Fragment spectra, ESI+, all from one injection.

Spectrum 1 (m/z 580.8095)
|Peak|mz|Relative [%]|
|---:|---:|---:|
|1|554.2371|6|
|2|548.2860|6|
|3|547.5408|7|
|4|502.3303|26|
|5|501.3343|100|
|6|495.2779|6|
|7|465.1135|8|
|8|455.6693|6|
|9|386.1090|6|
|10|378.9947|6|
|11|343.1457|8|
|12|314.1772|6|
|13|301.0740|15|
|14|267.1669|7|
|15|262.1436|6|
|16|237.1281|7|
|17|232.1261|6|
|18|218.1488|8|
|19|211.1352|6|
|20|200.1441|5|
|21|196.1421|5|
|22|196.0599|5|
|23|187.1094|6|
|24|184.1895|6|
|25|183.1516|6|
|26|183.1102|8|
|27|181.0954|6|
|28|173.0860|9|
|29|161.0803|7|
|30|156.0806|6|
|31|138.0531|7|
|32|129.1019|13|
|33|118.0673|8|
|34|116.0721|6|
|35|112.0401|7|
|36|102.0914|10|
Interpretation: By mass alone: 156.0806 C11H10N+, 129.1019 C6H13N2O+, 102.0914 C5H12NO+. Formula: undetermined. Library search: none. Eluted at 163 s.

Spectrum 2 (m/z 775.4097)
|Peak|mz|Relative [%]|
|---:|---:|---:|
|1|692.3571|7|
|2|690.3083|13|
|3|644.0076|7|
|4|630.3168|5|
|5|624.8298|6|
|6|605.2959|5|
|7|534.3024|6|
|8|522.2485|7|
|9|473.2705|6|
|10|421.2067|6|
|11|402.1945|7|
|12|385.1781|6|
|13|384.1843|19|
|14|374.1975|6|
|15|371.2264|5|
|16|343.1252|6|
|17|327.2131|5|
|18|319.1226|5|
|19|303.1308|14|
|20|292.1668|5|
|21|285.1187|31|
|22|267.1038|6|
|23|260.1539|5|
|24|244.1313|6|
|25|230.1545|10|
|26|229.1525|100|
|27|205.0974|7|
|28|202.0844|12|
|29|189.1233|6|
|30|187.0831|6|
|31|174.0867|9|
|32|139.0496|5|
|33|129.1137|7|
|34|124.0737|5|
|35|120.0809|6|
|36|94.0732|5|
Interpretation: By mass alone: 174.0867 C6H12N3O3+, 139.0496 C6H7N2O2+, 120.0809 C8H10N+. Formula: undetermined. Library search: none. Eluted at 211 s.

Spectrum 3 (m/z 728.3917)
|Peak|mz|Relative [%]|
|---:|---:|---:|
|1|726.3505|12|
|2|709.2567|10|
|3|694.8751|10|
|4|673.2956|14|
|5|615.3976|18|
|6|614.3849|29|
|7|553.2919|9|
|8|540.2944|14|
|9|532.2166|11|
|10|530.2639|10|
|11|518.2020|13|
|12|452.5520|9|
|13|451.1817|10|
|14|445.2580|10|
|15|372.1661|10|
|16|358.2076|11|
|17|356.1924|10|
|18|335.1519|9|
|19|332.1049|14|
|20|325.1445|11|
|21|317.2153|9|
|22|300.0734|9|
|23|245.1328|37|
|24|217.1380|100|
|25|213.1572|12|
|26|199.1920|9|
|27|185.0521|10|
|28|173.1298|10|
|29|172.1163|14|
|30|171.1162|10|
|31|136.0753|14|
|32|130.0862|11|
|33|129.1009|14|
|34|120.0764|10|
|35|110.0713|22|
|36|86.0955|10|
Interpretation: By mass alone: 171.1162 C13H15+, 136.0753 C8H10NO+, 130.0862 C6H12NO2+, 86.0955 C5H12N+. Formula: undetermined. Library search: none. Eluted at 252 s.

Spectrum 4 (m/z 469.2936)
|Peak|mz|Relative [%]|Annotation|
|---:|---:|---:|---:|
|1|449.2109|4||
|2|447.2153|5||
|3|446.2343|3||
|4|431.2387|3||
|5|431.2086|4||
|6|414.7174|3||
|7|407.9723|3||
|8|381.2698|3||
|9|374.1845|3||
|10|373.8737|3||
|11|307.1814|3||
|12|303.8328|3||
|13|302.0216|5||
|14|273.8083|3||
|15|247.1650|3||
|16|241.0759|3||
|17|229.0465|4||
|18|225.1654|3||
|19|223.0087|3||
|20|211.0466|3||
|21|201.1670|5||
|22|197.1174|3||
|23|189.0566|3||
|24|187.1129|4||
|25|178.0983|3||
|26|173.0182|12||
|27|167.1107|4||
|28|156.0195|4||
|29|155.0107|100|C3H8O5P+|
|30|143.1088|3||
|31|138.0256|3||
|32|107.0875|3||
|33|98.9848|58|H4O4P+|
|34|97.0992|3||
|35|93.0684|3||
|36|87.0455|3||
Interpretation: Best ion formula, uncertain: C22H46O8P+. This scan alone may not settle the call. Confidence 0.70. Eluted at 421 s.

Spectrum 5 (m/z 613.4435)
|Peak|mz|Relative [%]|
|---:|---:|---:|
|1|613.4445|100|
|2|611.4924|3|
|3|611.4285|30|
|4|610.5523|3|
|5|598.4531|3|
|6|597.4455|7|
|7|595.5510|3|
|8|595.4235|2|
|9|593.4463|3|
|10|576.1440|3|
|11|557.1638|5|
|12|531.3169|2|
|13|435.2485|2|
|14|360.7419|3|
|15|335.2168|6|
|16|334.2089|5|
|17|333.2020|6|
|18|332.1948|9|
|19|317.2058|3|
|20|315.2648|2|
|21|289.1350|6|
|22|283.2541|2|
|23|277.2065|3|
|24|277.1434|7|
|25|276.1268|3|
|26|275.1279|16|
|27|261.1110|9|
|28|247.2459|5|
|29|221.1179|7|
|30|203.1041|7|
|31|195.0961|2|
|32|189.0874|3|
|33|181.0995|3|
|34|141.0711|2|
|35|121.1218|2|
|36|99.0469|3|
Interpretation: Best ion formula, uncertain: C36H62NaO6+. This scan alone may not settle the call. Eluted at 507 s.

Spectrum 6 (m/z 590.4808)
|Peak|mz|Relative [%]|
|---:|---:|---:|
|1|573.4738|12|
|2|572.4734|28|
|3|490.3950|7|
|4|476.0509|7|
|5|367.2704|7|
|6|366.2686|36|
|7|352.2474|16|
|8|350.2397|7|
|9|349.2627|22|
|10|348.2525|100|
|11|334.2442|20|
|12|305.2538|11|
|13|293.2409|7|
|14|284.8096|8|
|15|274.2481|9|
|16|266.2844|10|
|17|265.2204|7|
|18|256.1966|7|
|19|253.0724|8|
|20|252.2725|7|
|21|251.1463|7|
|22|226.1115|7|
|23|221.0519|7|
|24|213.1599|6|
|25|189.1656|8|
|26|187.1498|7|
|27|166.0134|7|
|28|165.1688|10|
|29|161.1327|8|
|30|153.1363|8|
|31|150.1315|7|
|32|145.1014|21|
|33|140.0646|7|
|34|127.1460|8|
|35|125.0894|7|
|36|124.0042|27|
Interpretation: Ion formula C33H68NO5S+; adduct and structure open. Eluted at 584 s.

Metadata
Species: Mus musculus
Acquired on: impact
Study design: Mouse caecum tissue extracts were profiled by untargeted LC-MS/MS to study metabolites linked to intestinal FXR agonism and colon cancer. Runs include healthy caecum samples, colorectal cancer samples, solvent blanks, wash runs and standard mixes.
Material: caecum tissue
Health: healthy
Extract: methanol-water (1:1)
Method: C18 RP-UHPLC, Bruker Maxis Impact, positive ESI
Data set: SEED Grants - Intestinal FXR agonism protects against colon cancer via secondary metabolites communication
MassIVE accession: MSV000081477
